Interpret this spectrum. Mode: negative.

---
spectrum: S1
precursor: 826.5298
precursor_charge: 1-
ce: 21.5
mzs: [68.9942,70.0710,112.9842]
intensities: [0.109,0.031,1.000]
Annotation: Best ion formula, uncertain: C42H75F3NO11-. Another ion of the same compound would help confirm this. Retention 11.1 min.

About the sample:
Sample origin: Solanum lycopersicum
Acquired on: Thermo Q Exactive Plus Orbitrap
Study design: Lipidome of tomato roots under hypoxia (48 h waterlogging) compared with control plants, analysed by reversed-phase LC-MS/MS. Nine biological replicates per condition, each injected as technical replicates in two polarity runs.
Method: C30 reversed phase, negative mode
Treatment: control (no waterlogging)
Strain: Moneymaker
Extract: isopropanol/chloroform/methanol lipid extraction
Material: roots
Title: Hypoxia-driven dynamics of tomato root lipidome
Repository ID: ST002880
